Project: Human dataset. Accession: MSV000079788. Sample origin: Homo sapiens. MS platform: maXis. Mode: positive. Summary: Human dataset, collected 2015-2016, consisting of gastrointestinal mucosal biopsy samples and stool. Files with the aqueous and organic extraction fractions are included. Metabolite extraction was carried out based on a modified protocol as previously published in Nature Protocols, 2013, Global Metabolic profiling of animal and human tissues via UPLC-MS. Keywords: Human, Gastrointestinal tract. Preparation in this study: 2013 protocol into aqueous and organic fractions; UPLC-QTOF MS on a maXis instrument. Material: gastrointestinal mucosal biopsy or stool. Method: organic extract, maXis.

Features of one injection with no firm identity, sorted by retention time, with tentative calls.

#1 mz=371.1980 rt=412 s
147.1151 7 C11H15+
175.0154 100 C6H8O4P+
176.0189 11
187.0134 5 C7H8O4P+
193.0251 5 C6H10O5P+
229.0623 3
231.0772 12 C10H16O4P+
259.0725 17 C11H16O5P+
260.0764 3
315.1347 48 C15H24O5P+ loss of C4H8
316.1393 8
What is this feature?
C19H32O5P+; most likely C19H31O5P as [M+H]+. No structure assigned. Estimated probability 0.75.
Chance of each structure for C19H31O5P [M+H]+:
CC1(CO)COP(=O)(Oc2ccc(C(C)(C)C)cc2C(C)(C)C)OC1 (in silico) (15%)
not listed (85%)

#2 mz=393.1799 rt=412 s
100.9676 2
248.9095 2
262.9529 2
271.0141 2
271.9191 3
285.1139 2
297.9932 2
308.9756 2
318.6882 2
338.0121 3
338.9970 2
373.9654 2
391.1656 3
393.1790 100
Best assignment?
Best ion formula, uncertain: C19H31NaO5P+. This ion alone may not settle the call.

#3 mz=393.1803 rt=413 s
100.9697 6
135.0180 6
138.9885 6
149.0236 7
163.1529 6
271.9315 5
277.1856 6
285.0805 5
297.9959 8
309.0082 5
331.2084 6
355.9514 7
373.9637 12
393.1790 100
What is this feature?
Best ion formula, uncertain: C19H31NaO5P+. This ion alone may not settle the call.

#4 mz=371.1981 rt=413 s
147.1165 4
175.0150 100 C6H8O4P+
176.0186 3
193.0282 7
231.0768 14 C10H16O4P+
241.0657 4
259.0726 15 C11H16O5P+
270.9750 3
271.9330 4
291.3241 3
309.0771 3
315.1351 32 C15H24O5P+ loss of C4H8
316.1440 7
355.9585 3
Annotation?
C19H32O5P+; most likely C19H31O5P as [M+H]+. No structure assigned. Estimated probability 0.74.
Chance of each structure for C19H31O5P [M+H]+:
CC1(CO)COP(=O)(Oc2ccc(C(C)(C)C)cc2C(C)(C)C)OC1 (in silico) (15%)
not listed (85%)

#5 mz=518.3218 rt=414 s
104.1069 33 C5H14NO+
146.9812 19 C2H5NaO4P+
164.9935 9
184.0733 7
198.9807 7
240.0732 7
255.1218 7
313.2730 16 C19H37O3+
314.2785 15
459.2472 100 C21H41NaO7P+ loss of C3H9N
460.2480 23
461.2417 7
478.3233 7
518.3218 20 C24H50NNaO7P+ precursor
Best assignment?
Likely the lipid LPC 16:0 (C24H50NO7P, [M+Na]+). Estimated probability 0.88.

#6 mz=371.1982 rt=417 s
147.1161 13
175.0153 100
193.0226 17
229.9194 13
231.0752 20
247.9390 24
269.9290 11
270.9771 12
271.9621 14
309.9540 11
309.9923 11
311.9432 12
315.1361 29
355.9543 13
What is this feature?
Best ion formula, uncertain: C19H32O5P+. This scan alone may not settle the call. Some main peaks are unassigned, so the spectrum may be mixed.

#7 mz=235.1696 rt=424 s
95.0481 6 C6H7O+
105.0703 3
107.0467 5
123.0434 15 C7H7O2+
124.0434 4
135.0817 6
157.1017 3
163.0732 10
164.0823 4
179.1071 100 C11H15O2+ from *c1cc(C=O)cc(C(C)(C)C)c1O
180.1095 17
219.1395 10
220.1322 4
235.1689 90 C15H23O2+ precursor
Annotation?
Likely 3,5-Ditert-butyl-4-hydroxybenzaldehyde, CC(C)(C)c1cc(C=O)cc(C(C)(C)C)c1O (C15H22O2, [M+H]+). Estimated probability 0.86.
Chance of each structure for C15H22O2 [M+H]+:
3,5-Ditert-butyl-4-hydroxybenzaldehyde, CC(C)(C)c1cc(C=O)cc(C(C)(C)C)c1O (86%)
3,5-Di-tert-butylsalicylaldehyde, CC(C)(C)c1cc(C=O)c(O)c(C(C)(C)C)c1 (5%)
not listed (9%)

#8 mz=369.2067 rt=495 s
91.0530 10 C7H7+
107.0856 16 C8H11+
119.0851 100 C9H11+
120.0900 18
133.0650 11 C9H9O+
135.0800 14 C9H11O+
138.9912 7
144.0889 8
205.1290 9
229.9149 7
247.9301 11
249.9703 7
299.9924 7
309.9508 8
Annotation?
Best ion formula, uncertain: C23H29O4+. Estimated probability 0.58.
